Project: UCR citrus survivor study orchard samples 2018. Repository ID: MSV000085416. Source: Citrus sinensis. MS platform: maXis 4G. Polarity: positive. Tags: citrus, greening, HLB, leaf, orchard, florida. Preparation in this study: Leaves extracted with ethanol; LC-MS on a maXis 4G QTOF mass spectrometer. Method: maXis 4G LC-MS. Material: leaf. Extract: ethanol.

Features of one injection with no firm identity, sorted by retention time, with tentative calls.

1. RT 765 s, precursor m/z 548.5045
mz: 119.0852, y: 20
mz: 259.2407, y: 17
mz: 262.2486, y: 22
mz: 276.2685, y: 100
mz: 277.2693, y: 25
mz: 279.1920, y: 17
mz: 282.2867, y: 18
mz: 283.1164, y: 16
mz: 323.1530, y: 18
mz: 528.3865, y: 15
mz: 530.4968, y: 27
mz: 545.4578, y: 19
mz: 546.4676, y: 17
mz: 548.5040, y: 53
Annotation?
Likely formula C35H65NO3 ([M+H]+, ion C35H66NO3+). Some main peaks are unassigned, so the spectrum may be mixed.

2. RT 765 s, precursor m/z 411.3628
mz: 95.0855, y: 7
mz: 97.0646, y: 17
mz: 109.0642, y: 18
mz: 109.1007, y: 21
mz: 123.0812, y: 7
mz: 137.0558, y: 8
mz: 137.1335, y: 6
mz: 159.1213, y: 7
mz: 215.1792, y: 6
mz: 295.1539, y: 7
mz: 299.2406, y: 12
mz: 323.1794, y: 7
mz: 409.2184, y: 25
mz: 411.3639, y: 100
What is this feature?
The ion is C29H47O+. This scan alone may not settle the call.

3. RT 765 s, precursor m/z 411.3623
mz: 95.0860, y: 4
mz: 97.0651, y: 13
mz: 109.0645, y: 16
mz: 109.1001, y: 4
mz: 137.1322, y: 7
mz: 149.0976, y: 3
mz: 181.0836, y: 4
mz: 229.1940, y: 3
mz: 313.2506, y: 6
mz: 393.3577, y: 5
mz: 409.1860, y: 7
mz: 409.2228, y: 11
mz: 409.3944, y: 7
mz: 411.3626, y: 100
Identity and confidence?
Tentative composition C29H47O+.

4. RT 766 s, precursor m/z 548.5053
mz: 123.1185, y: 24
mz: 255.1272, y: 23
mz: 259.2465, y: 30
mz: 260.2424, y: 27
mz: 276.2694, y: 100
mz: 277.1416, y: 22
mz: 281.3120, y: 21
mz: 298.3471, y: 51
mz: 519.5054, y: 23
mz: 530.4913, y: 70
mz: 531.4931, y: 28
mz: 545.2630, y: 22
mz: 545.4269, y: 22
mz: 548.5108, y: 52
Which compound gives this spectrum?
Formula candidates: C35H66NO3+ 0.39.

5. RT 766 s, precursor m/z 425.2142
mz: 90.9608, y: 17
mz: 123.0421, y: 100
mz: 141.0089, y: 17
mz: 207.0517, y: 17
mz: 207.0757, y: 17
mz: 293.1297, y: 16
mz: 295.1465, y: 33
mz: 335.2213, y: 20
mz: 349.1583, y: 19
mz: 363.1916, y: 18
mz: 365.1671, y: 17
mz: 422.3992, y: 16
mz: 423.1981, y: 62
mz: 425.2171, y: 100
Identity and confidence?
Not annotated.

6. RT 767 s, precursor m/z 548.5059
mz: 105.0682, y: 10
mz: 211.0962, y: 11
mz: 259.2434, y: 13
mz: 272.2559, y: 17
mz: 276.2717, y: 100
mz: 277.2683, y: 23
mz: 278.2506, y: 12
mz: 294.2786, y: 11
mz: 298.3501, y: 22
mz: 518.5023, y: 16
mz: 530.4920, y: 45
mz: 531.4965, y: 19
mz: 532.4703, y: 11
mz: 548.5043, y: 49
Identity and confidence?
Tentative composition C35H66NO3+.

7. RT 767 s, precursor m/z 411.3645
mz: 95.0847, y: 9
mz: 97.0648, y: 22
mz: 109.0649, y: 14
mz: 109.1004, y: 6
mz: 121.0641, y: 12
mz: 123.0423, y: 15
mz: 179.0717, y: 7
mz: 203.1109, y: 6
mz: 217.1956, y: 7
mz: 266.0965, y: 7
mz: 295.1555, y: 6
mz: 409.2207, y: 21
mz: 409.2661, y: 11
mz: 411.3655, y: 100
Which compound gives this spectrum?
Low-mass fragments fit 109.1004 C8H13+, 109.0649 C7H9O+, 97.0648 C6H9O+, 95.0847 C7H11+.

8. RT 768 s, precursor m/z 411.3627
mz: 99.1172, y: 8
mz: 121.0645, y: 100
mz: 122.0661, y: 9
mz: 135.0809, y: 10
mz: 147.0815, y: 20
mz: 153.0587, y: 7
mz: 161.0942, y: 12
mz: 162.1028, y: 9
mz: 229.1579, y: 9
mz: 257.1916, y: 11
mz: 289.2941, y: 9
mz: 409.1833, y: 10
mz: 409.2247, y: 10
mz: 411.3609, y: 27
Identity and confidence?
Tentative composition C29H47O+.
Possible structures for C29H46O [M+H]+ (probability): stigmast-1,4-dien-3-one, CCC(CCC(C)C1CCC2C3CCC4=CC(=O)C=CC4(C)C3CCC12C)C(C)C 0.15 | 5DFB5B8A-B23B-476A-A16D-E3081D5A7195, CCC(CCC(C)C1CCC2C3CCC4=CC=CC(=O)C4(C)C3CCC12C)C(C)C 0.07 | 4-[4-[4-(4-pentylcyclohexyl)cyclohexyl]cyclohexyl]phenol, CCCCCC1CCC(C2CCC(C3CCC(c4ccc(O)cc4)CC3)CC2)CC1 0.06 | CCC(CCC(C)C1CCC2C3CC(=O)C4=CC=CCC4(C)C3CCC12C)C(C)C 0.05 | CCCCC1CCC(CCC2CCC3CC(c4ccc(OC)cc4)CCC3C2)CC1 0.04 | other 0.63
Fragment ions: 99.1172 C7H15+ | 121.0645 C8H9O+ | 135.0809 C9H11O+ | 229.1579 C16H21O+ | 411.3609 C29H47O+ (precursor)
